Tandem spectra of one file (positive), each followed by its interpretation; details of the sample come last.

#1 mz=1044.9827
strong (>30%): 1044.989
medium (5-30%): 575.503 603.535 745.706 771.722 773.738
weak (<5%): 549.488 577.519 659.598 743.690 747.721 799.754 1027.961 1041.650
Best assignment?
Ion formula probably C67H130NO6+. RT 734 s.

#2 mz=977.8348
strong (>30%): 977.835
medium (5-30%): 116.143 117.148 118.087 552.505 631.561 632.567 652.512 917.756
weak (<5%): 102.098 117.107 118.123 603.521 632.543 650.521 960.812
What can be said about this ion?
Losses from the precursor: NH3 to 960.812. Ion formula probably C63H110NO6+. The selected precursor is its M+1 isotope peak. RT 631 s.

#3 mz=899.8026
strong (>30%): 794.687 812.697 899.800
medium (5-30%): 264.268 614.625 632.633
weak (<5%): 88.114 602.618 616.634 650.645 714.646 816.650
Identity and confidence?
Main product ions: 812.697 C48H94NO8+, 650.645 C42H84NO3+, 632.633 C42H82NO2+, 264.268 C18H34N+. Ion formula probably C53H107N2O8+. RT 497 s.

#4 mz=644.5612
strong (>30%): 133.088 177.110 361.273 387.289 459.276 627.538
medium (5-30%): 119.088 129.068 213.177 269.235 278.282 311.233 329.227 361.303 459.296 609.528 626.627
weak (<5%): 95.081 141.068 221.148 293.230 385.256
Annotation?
Losses from the precursor: NH3 to 627.538. Main product ions: 627.538 C41H71O4+, 387.289 C25H39O3+. Ion formula probably C41H74NO4+. RT 477 s.

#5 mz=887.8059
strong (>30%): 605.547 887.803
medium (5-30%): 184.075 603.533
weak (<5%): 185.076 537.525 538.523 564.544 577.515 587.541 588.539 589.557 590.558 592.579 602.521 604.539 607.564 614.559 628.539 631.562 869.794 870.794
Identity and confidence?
Ion formula probably C57H107O6+. Another ion of the same compound would help confirm this. RT 649 s.

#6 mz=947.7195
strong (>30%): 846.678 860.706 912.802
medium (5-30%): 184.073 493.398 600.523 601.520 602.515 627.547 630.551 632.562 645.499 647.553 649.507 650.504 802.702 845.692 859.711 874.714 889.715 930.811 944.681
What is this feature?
Assigned ions: 889.715 C53H98N2O6P+, 632.562 C40H74NO4+, 602.515 C38H68NO4+, 184.073 C5H15NO4P+. Tentatively the lipid PE 50:7 (C55H96NO8P, [M+NH4]+). RT 585 s.

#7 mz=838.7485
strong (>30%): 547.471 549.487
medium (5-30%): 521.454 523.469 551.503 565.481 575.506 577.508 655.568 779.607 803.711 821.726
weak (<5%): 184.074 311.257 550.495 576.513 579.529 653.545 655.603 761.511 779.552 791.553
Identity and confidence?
Losses from the precursor: NH3 to 821.726, H2O + NH3 to 803.711. Assigned ions: 821.726 C51H97O7+, 803.711 C51H95O6+, 549.487 C35H65O4+. C51H100NO7+; most likely C51H96O7 as [M+NH4]+. No structure assigned. Class: Glycerolipids. RT 538 s.

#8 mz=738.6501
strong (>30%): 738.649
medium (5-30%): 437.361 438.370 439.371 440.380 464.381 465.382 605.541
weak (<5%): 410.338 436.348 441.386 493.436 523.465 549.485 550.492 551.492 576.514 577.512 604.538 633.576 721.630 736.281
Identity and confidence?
Losses from the precursor: NH3 to 721.630. Formula candidates: C45H89NO4P+ (score 0.12, explains 93%). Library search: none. RT 556 s.

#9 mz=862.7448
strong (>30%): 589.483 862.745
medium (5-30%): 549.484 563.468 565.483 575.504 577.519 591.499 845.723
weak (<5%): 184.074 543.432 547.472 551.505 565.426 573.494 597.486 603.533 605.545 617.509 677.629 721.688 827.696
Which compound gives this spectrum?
Losses from the precursor: NH3 to 845.723. Fragments: 591.499 C37H67O5+, 589.483 C37H65O5+, 575.504 C37H67O4+. C53H100NO7+; most likely C53H96O7 as [M+NH4]+. No structure assigned. Class: Glycerolipids. RT 557 s.

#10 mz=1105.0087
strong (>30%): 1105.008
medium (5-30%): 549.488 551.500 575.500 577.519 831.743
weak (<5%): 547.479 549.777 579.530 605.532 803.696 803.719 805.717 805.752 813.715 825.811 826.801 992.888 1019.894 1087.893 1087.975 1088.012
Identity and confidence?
Fragments: 831.743 C53H99O6+, 803.719 C51H95O6+. Composition C69H134NO8+; not identified further. RT 678 s.

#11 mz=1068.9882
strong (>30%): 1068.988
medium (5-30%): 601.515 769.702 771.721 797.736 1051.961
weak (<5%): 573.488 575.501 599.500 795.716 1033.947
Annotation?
Losses from the precursor: NH3 to 1051.961. C69H130NO6+; most likely C69H126O6 as [M+NH4]+. No structure assigned. RT 714 s.

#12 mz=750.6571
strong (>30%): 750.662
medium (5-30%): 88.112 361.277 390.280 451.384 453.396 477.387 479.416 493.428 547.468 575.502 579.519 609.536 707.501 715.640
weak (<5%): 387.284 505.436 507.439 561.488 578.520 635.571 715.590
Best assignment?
Peaks explained: 575.502 C37H67O4+, 561.488 C36H65O4+, 507.439 C32H59O4+, 493.428 C31H57O4+, 453.396 C28H53O4+. Composition C46H88NO6+; not identified further. RT 557 s.

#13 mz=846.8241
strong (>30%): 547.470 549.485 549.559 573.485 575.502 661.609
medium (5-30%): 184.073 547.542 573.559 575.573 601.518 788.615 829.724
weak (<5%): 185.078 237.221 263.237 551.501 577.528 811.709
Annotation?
Ion formula probably C55H108NO4+. Another ion of the same compound would help confirm this. RT 674 s.

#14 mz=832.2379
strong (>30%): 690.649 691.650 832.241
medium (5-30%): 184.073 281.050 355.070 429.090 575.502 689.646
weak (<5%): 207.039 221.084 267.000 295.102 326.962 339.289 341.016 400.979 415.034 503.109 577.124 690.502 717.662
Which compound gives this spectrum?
Reads as siloxane background ion. A better scan would help confirm this. RT 541 s.

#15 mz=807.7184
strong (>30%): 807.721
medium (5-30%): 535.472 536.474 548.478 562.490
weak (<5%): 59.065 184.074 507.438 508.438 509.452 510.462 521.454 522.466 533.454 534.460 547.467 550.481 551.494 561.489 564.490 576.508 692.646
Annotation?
Ion formula probably C49H95N2O6+. Another ion of the same compound would help confirm this. RT 589 s.

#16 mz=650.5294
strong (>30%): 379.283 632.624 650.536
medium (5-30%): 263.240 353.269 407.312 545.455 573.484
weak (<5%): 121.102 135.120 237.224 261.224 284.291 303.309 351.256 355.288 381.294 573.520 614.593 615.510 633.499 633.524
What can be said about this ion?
Assigned ions: 379.283 C23H39O4+, 353.269 C21H37O4+. Ion formula probably C39H72NO6+. RT 457 s.

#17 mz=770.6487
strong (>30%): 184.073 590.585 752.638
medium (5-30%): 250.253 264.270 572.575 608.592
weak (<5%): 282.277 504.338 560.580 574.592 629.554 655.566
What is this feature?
Losses from the precursor: H2O to 752.638, C6H12O6 to 590.585. No formula scored well. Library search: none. RT 457 s.

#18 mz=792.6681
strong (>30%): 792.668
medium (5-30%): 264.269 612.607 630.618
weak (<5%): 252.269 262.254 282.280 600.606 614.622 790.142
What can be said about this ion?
Losses from the precursor: C6H10O5 to 630.618, C6H12O6 to 612.607. Fragments: 612.607 C42H78NO+, 264.269 C18H34N+. Tentatively the lipid HexCer 42:2;O2 (C48H91NO8, [M+H-H2O]+). RT 472 s.

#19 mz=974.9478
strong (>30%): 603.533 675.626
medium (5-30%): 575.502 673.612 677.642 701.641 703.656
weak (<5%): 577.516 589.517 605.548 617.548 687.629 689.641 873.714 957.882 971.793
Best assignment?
Main product ions: 677.642 C44H85O4+, 675.626 C44H83O4+. Ion formula probably C63H124NO5+. RT 685 s.

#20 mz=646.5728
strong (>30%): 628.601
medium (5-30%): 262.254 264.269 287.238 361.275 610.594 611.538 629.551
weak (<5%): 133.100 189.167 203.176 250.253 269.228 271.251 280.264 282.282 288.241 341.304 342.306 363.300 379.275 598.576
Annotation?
Losses from the precursor: NH3 to 629.551, H2O + NH3 to 611.538. Fragments: 629.551 C41H73O4+, 611.538 C41H71O3+, 264.269 C18H34N+, 262.254 C18H32N+. Composition C41H76NO4+; not identified further. RT 488 s.

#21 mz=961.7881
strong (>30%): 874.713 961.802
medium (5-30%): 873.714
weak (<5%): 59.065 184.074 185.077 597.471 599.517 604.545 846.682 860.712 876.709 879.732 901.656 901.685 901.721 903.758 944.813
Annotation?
Ion formula probably C61H105N2O6+. Another ion of the same compound would help confirm this. RT 601 s.

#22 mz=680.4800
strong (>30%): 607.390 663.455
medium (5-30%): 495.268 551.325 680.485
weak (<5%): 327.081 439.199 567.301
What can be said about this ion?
Losses from the precursor: NH3 to 663.455. Assigned ions: 663.455 C42H64O4P+, 607.390 C38H56O4P+, 495.268 C30H40O4P+. Likely Tris(2,4-di-tert-butylphenyl)phosphate, CC(C)(C)c1ccc(OP(=O)(Oc2ccc(C(C)(C)C)cc2C(C)(C)C)Oc2ccc(C(C)(C)C)cc2C(C)(C)C)c(C(C)(C)C)c1 or a close isomer (C42H63O4P, [M+NH4]+). Class: Organic phosphoric acids and derivatives. RT 686 s.
Candidates for C42H63O4P [M+NH4]+, with the chance of each: Tris(2,4-di-tert-butylphenyl)phosphate, CC(C)(C)c1ccc(OP(=O)(Oc2ccc(C(C)(C)C)cc2C(C)(C)C)Oc2ccc(C(C)(C)C)cc2C(C)(C)C)c(C(C)(C)C)c1 0.36; tris(3,5-ditert-butylphenyl) phosphate, CC(C)(C)c1cc(OP(=O)(Oc2cc(C(C)(C)C)cc(C(C)(C)C)c2)Oc2cc(C(C)(C)C)cc(C(C)(C)C)c2)cc(C(C)(C)C)c1 0.04; other 0.60

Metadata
Source: Mus musculus
Genotype: db/db
Enos background: +/+
Material: sciatic nerve
Health: diabetic
Project: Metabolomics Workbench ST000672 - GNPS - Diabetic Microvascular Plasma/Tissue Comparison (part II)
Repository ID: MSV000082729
